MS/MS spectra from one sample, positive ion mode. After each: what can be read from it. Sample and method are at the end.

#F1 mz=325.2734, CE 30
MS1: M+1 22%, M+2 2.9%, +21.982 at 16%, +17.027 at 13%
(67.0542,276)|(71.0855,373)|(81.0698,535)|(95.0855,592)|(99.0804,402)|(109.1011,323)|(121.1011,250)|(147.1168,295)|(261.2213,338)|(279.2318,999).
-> Fragment formulas: 279.2318 C18H31O2+, 261.2213 C18H29O+, 99.0804 C6H11O+, 95.0855 C7H11+, 81.0698 C6H9+, 71.0855 C5H11+. Likely formula C20H36O3 ([M+H]+, ion C20H37O3+). Confidence 0.84. tR 277 s.

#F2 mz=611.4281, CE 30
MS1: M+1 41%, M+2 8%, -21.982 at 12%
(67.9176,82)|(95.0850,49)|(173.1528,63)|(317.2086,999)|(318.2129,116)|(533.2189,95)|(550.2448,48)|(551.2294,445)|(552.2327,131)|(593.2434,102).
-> Tentatively the lipid FA 18:3;O (C18H30O3, [2M+Na]+). This ion alone may not settle the call. Confidence 0.66. tR 277 s.

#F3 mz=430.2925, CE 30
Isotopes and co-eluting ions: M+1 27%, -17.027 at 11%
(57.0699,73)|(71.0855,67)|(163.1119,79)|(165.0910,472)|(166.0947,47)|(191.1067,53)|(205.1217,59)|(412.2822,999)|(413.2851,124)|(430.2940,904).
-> Ranked ion formulas (unconfirmed): C21H40N3O6+, score 0.34; C24H41NNaO4+, score 0.13. Mass differences fit H2O to 412.2822. Fragments with one fitting formula: 163.1119 C11H15O+, 71.0855 C5H11+, 57.0699 C4H9+. tR 276 s.

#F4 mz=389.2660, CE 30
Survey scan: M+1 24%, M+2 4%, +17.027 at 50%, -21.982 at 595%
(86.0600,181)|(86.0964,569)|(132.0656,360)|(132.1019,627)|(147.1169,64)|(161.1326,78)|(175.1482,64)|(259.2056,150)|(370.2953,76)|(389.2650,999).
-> Fragments with one fitting formula: 132.1019 C6H14NO2+, 132.0656 C5H10NO3+, 86.0964 C5H12N+. tR 278 s.

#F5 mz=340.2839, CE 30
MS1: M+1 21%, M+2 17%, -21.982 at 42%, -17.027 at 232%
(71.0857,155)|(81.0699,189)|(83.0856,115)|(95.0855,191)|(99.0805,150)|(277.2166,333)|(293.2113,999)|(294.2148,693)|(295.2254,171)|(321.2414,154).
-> Likely formula C20H34O3 ([M+NH4]+, ion C20H38NO3+). Some main peaks are unassigned, so the spectrum may be mixed. tR 277 s.

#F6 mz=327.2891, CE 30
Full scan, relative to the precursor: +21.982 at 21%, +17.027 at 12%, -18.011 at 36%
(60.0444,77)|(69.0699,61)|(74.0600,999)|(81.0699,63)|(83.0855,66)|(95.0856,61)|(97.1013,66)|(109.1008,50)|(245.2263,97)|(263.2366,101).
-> Assigned ions: 263.2366 C18H31O+, 245.2263 C18H29+. The ion is C20H39O3+. Some main peaks are unassigned, so the spectrum may be mixed. tR 278 s.

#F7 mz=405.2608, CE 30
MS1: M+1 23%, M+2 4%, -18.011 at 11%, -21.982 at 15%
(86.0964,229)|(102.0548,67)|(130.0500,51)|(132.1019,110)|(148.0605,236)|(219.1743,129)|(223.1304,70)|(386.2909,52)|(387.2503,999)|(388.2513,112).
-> Ranked ion formulas (unconfirmed): C19H37N2O7+, score 0.15. Mass differences fit H2O to 387.2503. Fragments with one fitting formula: 132.1019 C6H14NO2+, 102.0548 C4H8NO2+, 86.0964 C5H12N+. tR 276 s.

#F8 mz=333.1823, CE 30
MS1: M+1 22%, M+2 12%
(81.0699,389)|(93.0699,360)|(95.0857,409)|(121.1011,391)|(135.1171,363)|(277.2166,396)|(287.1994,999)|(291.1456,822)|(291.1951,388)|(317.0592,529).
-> The ion is C18H30KO3+. This ion alone may not settle the call. Confidence 0.96. tR 276 s.

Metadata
Source: Medicago sativa (alfalfa silage)
Instrument: Thermo Orbitrap Exploris 120
Study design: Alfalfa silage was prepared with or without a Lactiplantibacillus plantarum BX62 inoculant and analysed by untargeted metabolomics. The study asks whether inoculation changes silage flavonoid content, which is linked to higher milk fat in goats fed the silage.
Run details: material: alfalfa silage; method: positive mode; treatment: no inoculation (water spray control); factor: No inoculation; chromatography: Reversed phase; Phenomenex Kinetex HILIC (50 x 2.1 mm, 2.6 μm)
Dataset: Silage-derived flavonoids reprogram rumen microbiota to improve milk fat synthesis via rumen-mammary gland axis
